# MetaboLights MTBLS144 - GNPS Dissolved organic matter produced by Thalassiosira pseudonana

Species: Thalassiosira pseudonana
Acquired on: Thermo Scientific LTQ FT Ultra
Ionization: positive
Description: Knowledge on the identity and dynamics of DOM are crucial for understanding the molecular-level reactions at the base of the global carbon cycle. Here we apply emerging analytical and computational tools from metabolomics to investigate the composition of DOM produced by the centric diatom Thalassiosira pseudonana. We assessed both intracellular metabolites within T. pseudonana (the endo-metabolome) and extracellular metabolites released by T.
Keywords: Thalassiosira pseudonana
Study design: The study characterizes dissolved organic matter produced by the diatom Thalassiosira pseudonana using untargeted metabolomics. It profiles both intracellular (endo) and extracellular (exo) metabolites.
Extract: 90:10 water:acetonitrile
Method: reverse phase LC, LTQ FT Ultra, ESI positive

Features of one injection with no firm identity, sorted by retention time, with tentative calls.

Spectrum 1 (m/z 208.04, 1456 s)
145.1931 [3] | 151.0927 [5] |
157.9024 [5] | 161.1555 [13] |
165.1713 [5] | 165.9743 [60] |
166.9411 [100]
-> Reads as inorganic or metal-containing ion. This scan alone may not settle the call. Confidence 0.78.

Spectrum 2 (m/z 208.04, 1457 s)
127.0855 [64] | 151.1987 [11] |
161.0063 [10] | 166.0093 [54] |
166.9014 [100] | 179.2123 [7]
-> Reads as inorganic or metal-containing ion. This scan alone may not settle the call. Confidence 0.78.

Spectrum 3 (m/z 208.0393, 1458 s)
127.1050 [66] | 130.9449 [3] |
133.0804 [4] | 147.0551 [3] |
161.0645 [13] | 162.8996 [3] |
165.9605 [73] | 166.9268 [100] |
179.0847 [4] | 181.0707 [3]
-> Reads as inorganic or metal-containing ion. This scan alone may not settle the call. Confidence 0.64.

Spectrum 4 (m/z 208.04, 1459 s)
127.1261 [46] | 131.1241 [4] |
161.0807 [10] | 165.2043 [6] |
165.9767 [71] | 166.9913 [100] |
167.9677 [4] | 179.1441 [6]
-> Reads as inorganic or metal-containing ion. This scan alone may not settle the call. Confidence 0.78.

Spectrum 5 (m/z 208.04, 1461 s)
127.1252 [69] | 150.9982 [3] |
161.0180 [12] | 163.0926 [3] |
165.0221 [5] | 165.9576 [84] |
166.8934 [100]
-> Reads as inorganic or metal-containing ion. This scan alone may not settle the call. Confidence 0.76.

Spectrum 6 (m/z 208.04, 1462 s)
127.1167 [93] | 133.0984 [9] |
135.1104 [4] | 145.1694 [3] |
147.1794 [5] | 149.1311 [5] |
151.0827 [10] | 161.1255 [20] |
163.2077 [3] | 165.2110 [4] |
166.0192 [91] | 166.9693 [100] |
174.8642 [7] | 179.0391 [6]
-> Reads as inorganic or metal-containing ion. This scan alone may not settle the call. Confidence 0.78.

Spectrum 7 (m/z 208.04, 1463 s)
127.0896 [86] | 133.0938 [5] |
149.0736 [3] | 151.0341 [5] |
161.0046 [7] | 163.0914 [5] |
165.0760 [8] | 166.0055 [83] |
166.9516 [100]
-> Reads as inorganic or metal-containing ion. This scan alone may not settle the call. Confidence 0.78.

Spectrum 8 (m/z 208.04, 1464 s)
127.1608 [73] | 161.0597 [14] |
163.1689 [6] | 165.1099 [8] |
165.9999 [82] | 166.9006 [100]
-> Reads as inorganic or metal-containing ion. This scan alone may not settle the call. Confidence 0.78.

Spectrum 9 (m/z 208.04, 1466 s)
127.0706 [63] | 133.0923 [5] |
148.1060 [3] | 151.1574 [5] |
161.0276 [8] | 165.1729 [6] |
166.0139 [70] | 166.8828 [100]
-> Reads as inorganic or metal-containing ion. This scan alone may not settle the call. Confidence 0.78.

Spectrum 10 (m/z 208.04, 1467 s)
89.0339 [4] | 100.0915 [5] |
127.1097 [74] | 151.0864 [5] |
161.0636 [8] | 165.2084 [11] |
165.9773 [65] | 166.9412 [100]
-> Reads as inorganic or metal-containing ion. This scan alone may not settle the call. Confidence 0.76.

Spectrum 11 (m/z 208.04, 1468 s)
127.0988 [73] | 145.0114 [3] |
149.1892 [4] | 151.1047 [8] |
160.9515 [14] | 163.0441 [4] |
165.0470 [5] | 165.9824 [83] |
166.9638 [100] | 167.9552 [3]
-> Reads as inorganic or metal-containing ion. This scan alone may not settle the call. Confidence 0.72.

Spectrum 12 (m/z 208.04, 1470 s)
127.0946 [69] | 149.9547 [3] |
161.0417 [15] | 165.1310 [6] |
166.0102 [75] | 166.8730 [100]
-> Reads as inorganic or metal-containing ion. This scan alone may not settle the call. Confidence 0.78.

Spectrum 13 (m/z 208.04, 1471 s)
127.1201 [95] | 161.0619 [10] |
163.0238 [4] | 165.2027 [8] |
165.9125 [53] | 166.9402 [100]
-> Reads as inorganic or metal-containing ion. This scan alone may not settle the call. Confidence 0.78.

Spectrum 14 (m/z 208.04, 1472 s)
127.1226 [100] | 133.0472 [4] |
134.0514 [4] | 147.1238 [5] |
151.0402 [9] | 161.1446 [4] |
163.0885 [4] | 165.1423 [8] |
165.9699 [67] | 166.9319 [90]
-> Reads as inorganic or metal-containing ion. Confidence 0.80.

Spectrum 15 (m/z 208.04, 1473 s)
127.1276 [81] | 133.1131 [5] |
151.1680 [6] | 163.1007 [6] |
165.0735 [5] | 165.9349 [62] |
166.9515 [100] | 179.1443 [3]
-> Reads as inorganic or metal-containing ion. Confidence 0.80.

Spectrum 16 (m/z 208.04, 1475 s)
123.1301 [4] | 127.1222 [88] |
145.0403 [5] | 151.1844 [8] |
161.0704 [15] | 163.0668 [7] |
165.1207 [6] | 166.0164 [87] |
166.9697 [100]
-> Reads as inorganic or metal-containing ion. This scan alone may not settle the call. Confidence 0.78.

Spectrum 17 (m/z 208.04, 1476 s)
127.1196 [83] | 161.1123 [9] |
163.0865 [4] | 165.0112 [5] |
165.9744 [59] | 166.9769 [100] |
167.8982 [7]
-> Reads as inorganic or metal-containing ion. This scan alone may not settle the call. Confidence 0.78.

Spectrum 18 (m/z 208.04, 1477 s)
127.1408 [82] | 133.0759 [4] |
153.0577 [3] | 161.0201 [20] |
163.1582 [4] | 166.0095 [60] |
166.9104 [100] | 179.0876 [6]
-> Reads as inorganic or metal-containing ion. This scan alone may not settle the call. Confidence 0.77.

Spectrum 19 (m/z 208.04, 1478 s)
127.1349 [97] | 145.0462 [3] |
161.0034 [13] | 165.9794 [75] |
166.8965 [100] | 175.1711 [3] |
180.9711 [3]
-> Reads as inorganic or metal-containing ion. This scan alone may not settle the call. Confidence 0.77.
